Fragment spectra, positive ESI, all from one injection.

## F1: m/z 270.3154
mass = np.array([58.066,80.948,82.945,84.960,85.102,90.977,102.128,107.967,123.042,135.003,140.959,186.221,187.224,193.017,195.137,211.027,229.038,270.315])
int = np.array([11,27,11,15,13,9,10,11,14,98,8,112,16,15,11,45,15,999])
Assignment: The ion is C18H40N+. Elutes at 0.6 min.

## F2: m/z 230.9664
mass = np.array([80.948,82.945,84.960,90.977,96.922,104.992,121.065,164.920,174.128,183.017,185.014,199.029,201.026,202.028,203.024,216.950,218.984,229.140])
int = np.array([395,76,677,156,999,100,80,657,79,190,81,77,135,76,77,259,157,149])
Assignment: Likely inorganic or metal-containing ion. (p = 0.65). Elutes at 0.6 min.

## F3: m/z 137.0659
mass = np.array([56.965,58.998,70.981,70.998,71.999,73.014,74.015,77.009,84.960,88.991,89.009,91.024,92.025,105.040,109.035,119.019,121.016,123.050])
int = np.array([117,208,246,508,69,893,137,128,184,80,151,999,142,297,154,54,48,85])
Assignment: Reads as magnesium adduct ion (MgC3H13O4+). (p = 0.61). Elutes at 0.6 min.

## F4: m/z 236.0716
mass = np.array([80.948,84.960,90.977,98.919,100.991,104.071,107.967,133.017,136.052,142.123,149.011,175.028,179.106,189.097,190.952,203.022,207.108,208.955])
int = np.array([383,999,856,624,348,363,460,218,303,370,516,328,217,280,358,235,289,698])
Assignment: Low-mass fragments fit 104.071 C4H10NO2+. Elutes at 0.6 min.

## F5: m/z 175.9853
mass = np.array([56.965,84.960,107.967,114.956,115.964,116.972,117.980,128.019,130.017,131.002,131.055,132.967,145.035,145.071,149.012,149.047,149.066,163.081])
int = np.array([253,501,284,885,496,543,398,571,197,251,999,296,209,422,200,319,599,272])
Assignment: Likely inorganic or metal-containing ion. (p = 0.80). Elutes at 0.6 min.

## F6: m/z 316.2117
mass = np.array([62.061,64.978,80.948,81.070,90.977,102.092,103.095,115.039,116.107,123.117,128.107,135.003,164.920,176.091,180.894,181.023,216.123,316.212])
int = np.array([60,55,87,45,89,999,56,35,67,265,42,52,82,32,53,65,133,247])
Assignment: Likely formula C16H29NO5 ([M+H]+, ion C16H30NO5+). (p = 0.86). Elutes at 0.6 min.
Structure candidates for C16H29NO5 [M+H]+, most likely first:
  COC(=O)CCC(=O)OCCN1C(C)(C)CC(O)CC1(C)C 44%
  C=C(CC(=O)OC)OOCCN1C(C)(C)CC(O)CC1(C)C 9%
  not listed 47%
Assigned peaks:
  62.061 C2H8NO+
  81.070 C6H9+
  102.092 C5H12NO+
  116.107 C6H14NO+
  123.117 C9H15+
  128.107 C7H14NO+
  216.123 C10H18NO4+
  316.212 C16H30NO5+ precursor

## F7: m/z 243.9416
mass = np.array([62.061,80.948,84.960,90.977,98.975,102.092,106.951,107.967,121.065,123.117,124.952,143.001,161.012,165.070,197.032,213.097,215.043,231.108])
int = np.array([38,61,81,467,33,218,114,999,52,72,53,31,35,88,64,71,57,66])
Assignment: Likely inorganic or metal-containing ion. (p = 0.80). Elutes at 0.6 min.

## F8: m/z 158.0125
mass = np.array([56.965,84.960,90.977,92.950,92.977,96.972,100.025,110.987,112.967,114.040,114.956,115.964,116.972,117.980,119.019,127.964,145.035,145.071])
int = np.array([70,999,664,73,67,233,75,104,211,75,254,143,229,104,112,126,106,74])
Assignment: Likely inorganic or metal-containing ion. (p = 0.80). Elutes at 0.6 min.

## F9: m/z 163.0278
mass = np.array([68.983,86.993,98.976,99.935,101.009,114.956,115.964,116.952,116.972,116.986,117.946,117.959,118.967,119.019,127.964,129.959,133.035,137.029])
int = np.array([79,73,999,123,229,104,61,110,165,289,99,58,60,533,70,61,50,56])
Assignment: Likely inorganic or metal-containing ion. (p = 0.80). Elutes at 0.6 min.

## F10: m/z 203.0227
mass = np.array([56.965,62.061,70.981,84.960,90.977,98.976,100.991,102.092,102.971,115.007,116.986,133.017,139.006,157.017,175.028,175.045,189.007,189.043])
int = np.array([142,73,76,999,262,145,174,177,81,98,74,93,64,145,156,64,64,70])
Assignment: Reads as calcium adduct ion (CaC6H11O5+). (p = 0.80). Elutes at 0.7 min.

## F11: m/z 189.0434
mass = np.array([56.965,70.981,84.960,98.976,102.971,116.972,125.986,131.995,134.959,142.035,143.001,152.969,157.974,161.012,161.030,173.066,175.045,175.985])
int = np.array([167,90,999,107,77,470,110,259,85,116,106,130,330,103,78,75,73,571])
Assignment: Losses from the precursor: C2H4 to 161.012, C2H6O to 143.001. Elutes at 0.7 min.

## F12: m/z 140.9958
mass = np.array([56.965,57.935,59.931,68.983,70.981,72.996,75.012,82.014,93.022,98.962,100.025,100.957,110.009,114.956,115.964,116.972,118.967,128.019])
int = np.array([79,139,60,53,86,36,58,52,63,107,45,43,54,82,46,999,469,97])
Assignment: Likely inorganic or metal-containing ion. (p = 0.80). Elutes at 0.7 min.

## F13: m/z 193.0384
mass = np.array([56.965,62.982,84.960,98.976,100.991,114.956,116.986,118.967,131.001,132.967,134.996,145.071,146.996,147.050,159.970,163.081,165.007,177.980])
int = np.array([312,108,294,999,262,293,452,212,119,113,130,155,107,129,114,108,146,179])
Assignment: Reads as calcium adduct ion (CaC5H13O5+). (p = 0.78). Elutes at 0.7 min.

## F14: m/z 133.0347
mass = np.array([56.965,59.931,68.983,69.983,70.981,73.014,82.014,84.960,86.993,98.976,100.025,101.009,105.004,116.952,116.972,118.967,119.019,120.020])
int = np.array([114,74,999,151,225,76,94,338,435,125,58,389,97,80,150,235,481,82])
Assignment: Reads as magnesium adduct ion (MgC3H9O4+). (p = 0.57). Elutes at 0.7 min.

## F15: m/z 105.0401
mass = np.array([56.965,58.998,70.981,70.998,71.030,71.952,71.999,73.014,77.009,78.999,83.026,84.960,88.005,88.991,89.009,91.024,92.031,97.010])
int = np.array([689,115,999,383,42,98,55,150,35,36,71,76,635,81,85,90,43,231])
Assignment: Losses from the precursor: CH4O to 73.014, C2H6O to 58.998. Elutes at 0.7 min.

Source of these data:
Sample origin: Nelumbo nucifera
MS platform: Q Exactive
Study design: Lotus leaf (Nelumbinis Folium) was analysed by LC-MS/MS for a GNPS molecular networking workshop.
Material: leaf
Method: Q Exactive
Title: Workshop molecular network
